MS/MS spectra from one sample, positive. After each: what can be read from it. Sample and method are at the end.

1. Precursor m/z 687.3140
m/z 139.040 (5) "C7H7O3+"
m/z 177.055 (17) "C10H9O3+"
m/z 228.090 (4)
m/z 248.129 (3)
m/z 261.112 (2)
m/z 265.154 (21)
m/z 266.158 (2)
m/z 283.097 (4)
m/z 335.038 (3)
m/z 355.152 (35) "C19H24NaO5+"
m/z 356.152 (7)
m/z 382.197 (4)
m/z 382.690 (2)
m/z 388.204 (5)
m/z 388.713 (3)
m/z 389.199 (5)
m/z 389.699 (2)
m/z 396.193 (100)
m/z 396.693 (36)
m/z 397.199 (8)
m/z 397.695 (2)
m/z 399.196 (2)
m/z 432.152 (2)
Annotation: [2M+Na]+ of C19H24O5; best candidate, uncertain: Marmin, CC(=CCOc1ccc2ccc(=O)oc2c1)CCC(O)C(C)(C)O. Likely class: Coumarins and derivatives. Another ion of the same compound would help confirm this. Estimated probability 0.62. Retention 314 s.

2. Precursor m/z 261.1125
m/z 103.055 (12) "C8H7+"
m/z 131.049 (100) "C9H7O+"
m/z 132.053 (10)
m/z 133.063 (2)
m/z 159.044 (11) "C10H7O2+"
m/z 161.060 (6) "C10H9O2+"
m/z 173.060 (2)
m/z 175.039 (2)
m/z 187.040 (2)
m/z 189.055 (84) "C11H9O3+"
m/z 190.059 (9)
m/z 201.055 (2)
Annotation: Tentatively Isomeranzin, COc1ccc2ccc(=O)oc2c1CC(=O)C(C)C or a related isomer (C15H16O4, [M+H]+). Likely class: Coumarins and derivatives. Estimated probability 0.56. Retention 315 s.
Chance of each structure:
Meranzin, COc1ccc2ccc(=O)oc2c1CC(O)C(C)(C)O as [M+H-H2O]+ (0.13)
Isomeranzin, COc1ccc2ccc(=O)oc2c1CC(=O)C(C)C as [M+H]+ (0.09)
Meranzin, COc1ccc2ccc(=O)oc2c1CC1OC1(C)C as [M+H]+ (0.08)
other (0.70)

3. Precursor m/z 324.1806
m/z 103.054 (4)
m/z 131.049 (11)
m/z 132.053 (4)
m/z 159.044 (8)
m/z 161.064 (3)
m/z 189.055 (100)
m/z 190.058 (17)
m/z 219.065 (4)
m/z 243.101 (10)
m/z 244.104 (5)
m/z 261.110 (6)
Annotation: Composition C17H26NO5+; not identified further. Some main peaks are unassigned, so the spectrum may be mixed. Retention 325 s.

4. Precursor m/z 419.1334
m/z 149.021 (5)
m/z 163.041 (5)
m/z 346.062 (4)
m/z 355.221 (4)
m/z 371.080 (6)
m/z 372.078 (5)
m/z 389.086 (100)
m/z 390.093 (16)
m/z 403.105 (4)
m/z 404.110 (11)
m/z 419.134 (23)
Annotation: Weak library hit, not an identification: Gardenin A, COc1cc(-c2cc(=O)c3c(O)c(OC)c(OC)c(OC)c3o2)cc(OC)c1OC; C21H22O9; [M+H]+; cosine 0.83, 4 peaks. Retention 327 s.

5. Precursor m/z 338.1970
m/z 122.060 (4)
m/z 150.055 (9) "C8H8NO2+"
m/z 166.050 (24) "C8H8NO3+"
m/z 167.056 (2)
m/z 176.071 (3)
m/z 179.058 (4)
m/z 192.064 (3)
m/z 205.076 (3)
m/z 220.171 (9)
m/z 222.077 (2)
m/z 248.165 (40) "C15H22NO2+"
m/z 248.200 (5)
m/z 249.167 (6)
m/z 264.160 (100) "C15H22NO3+"
m/z 265.162 (17)
m/z 266.166 (2)
m/z 274.182 (3)
m/z 278.173 (3)
m/z 290.175 (13) "C17H24NO3+"
m/z 291.178 (3)
m/z 292.194 (5)
m/z 302.174 (4)
m/z 320.187 (10) "C18H26NO4+"
m/z 338.192 (10)
Annotation: Ion C18H28NO5+, likely [M+H]+ of C18H27NO5; structure open. Estimated probability 0.73. Retention 330 s.
Chance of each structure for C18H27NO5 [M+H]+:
Tuberospironine, CC1CC(C2CCC3N2CCCCC32OC(=O)C(C)C2O)OC1=O (0.20)
other (0.80)

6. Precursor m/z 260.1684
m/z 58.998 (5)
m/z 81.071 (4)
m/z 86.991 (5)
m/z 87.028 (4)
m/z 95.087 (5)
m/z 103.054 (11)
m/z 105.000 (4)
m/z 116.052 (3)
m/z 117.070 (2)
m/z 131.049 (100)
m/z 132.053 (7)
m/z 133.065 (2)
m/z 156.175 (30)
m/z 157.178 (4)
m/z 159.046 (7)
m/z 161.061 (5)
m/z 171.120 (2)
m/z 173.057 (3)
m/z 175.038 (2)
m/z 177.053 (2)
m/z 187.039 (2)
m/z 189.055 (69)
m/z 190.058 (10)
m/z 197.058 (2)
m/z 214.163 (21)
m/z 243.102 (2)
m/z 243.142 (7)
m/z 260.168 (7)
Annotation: Neutral losses: CH2O2 to 214.163. Fragments with one fitting formula: 156.175 C10H22N+. Retention 333 s.

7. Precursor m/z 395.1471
m/z 125.058 (7) "C5H10NaO2+"
m/z 126.065 (11)
m/z 127.098 (2)
m/z 135.080 (5) "C9H11O+"
m/z 158.055 (6)
m/z 176.118 (2)
m/z 193.121 (12)
m/z 194.127 (49)
m/z 195.130 (4)
m/z 203.035 (7) "C11H7O4+"
m/z 204.035 (3)
m/z 215.064 (3)
m/z 224.008 (25)
m/z 225.016 (35) "C11H6NaO4+"
m/z 226.021 (4)
m/z 226.117 (10)
m/z 227.099 (3)
m/z 240.020 (4)
m/z 242.017 (3)
m/z 243.025 (2)
m/z 249.023 (3)
m/z 258.991 (3)
m/z 272.970 (2)
m/z 290.979 (3)
m/z 327.002 (2)
m/z 365.281 (2)
m/z 393.278 (3)
m/z 395.147 (100) "precursor"
Annotation: Composition C21H24NaO6+; not identified further. Likely class: Coumarins and derivatives. Estimated probability 1.00. Retention 334 s.

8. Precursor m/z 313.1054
m/z 118.045 (2)
m/z 133.061 (2)
m/z 161.062 (11)
m/z 162.065 (4)
m/z 163.039 (2) "C9H7O3+"
m/z 175.039 (2) "C10H7O3+"
m/z 219.065 (14) "C12H11O4+"
m/z 220.071 (4)
m/z 242.055 (2) "C12H11NaO4+•"
m/z 297.065 (2)
m/z 313.105 (100) "precursor"
Annotation: [M+Na]+ of C16H18O5; best candidate, uncertain: 3-(5,7-dimethoxy-2-oxochromen-8-yl)-2,2-dimethylpropanal, COc1cc(OC)c2ccc(=O)oc2c1CC(C)(C)C=O. Likely class: Coumarins and derivatives. Estimated probability 0.51. Retention 339 s.
Chance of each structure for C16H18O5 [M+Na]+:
3-(5,7-dimethoxy-2-oxochromen-8-yl)-2,2-dimethylpropanal, COc1cc(OC)c2ccc(=O)oc2c1CC(C)(C)C=O (0.51)
C=C(C)C(O)Cc1c(OC)cc(OC)c2ccc(=O)oc12 (0.05)
Toddanol, C=C(C)C(O)Cc1c(OC)cc2oc(=O)ccc2c1OC (0.04)
other (0.40)

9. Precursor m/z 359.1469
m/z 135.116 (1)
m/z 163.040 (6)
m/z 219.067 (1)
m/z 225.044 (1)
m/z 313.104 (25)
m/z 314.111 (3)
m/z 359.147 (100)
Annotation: Ion C18H24NaO6+, likely [M+Na]+ of C18H24O6; structure open. Retention 342 s.

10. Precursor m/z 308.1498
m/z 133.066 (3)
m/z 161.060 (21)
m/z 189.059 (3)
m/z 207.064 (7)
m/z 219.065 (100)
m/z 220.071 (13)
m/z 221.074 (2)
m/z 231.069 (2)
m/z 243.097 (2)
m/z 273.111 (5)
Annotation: Ranked ion formulas (unconfirmed): C16H22NO5+ (score 0.63, explains 48%). Assuming C16H22NO5+: fragments: 219.065 C12H11O4+, 161.060 C10H9O2+. Retention 345 s.

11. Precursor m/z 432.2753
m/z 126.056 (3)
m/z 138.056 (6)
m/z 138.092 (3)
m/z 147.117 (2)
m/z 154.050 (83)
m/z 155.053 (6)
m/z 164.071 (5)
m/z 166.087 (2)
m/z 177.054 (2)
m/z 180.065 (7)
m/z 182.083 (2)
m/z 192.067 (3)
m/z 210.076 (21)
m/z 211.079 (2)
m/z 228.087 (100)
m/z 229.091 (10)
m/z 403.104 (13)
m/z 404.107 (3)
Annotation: Fragments with one fitting formula: 154.050 C7H8NO3+, 138.056 C7H8NO2+. Retention 350 s.

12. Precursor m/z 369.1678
m/z 109.063 (1)
m/z 135.108 (1)
m/z 153.128 (1)
m/z 163.043 (1)
m/z 177.126 (3)
m/z 185.021 (33) "C9H6NaO3+"
m/z 186.026 (2)
m/z 200.027 (1)
m/z 203.034 (5) "C11H7O4+"
m/z 207.136 (9) "C11H20NaO2+"
m/z 208.143 (5)
m/z 209.028 (1)
m/z 209.147 (1)
m/z 337.138 (1)
m/z 369.167 (100) "precursor"
Annotation: [M+Na]+ of C20H26O5; best candidate, uncertain: COC(C)(C)C(O)CCC(C)=CCOc1ccc2ccc(=O)oc2c1. Estimated probability 0.54. Retention 356 s.
Chance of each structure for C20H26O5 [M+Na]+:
COC(C)(C)C(O)CCC(C)=CCOc1ccc2ccc(=O)oc2c1 (0.54)
other (0.46)

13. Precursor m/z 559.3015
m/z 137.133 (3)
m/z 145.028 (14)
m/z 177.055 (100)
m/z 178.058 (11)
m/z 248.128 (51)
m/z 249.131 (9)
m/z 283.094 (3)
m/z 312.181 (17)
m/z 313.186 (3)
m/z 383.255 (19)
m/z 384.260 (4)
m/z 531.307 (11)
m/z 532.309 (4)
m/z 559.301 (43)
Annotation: Ranked ion formulas (unconfirmed): C30H43N2O8+ (score 0.23, explains 85%). Neutral losses: CO to 531.307. Retention 360 s.

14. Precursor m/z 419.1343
m/z 328.058 (4)
m/z 343.081 (6) "C18H15O7+"
m/z 346.069 (7)
m/z 361.092 (23) "C18H17O8+"
m/z 362.096 (5)
m/z 371.077 (7) "C19H15O8+"
m/z 374.063 (3)
m/z 386.099 (4)
m/z 389.087 (100) "C19H17O9+"
m/z 390.091 (21)
m/z 391.092 (4)
m/z 404.111 (15) "C20H20O9+•"
m/z 405.114 (4)
m/z 419.134 (31) "precursor"
Annotation: Tentatively 7-Hydroxy-3,3',4',5,6,8-hexamethoxyflavone, COc1ccc(-c2oc3c(OC)c(O)c(OC)c(OC)c3c(=O)c2OC)cc1OC or a related isomer (C21H22O9, [M+H]+). Likely class: Flavonoids. Estimated probability 0.53. Retention 362 s.
Chance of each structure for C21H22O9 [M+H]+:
COc1ccc(-c2oc3c(OC)c(OC)c(OC)c(O)c3c(=O)c2OC)cc1OC (0.30)
Natsudaidain, COc1ccc(-c2oc3c(OC)c(OC)c(OC)c(OC)c3c(=O)c2O)cc1OC (0.07)
7-Hydroxy-3,3',4',5,6,8-hexamethoxyflavone, COc1ccc(-c2oc3c(OC)c(O)c(OC)c(OC)c3c(=O)c2OC)cc1OC (0.05)
Gardenin A, COc1cc(-c2cc(=O)c3c(O)c(OC)c(OC)c(OC)c3o2)cc(OC)c1OC (0.03)
other (0.55)

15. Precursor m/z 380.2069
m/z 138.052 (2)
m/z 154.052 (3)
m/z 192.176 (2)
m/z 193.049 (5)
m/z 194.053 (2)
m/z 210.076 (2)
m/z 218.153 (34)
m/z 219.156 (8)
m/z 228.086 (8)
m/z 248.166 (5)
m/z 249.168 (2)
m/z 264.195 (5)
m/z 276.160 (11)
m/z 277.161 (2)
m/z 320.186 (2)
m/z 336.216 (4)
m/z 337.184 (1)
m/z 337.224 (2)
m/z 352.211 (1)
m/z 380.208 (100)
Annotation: Neutral losses: CO2 to 336.216, C5H8O4 to 248.166, C6H10O5 to 218.153. Retention 370 s.

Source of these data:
Source given for the study: food metagenome
Instrument: maXis
Preparation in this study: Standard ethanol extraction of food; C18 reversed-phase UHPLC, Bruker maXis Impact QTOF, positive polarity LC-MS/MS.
Method: C18 UHPLC, positive mode, maXis Impact
Extract: ethanol
Material: Grapefruit_peel
Data set: GFOP - Food - plate26 fruit/veg mixed
Tags: GFOP, food, fruit, mixed foods
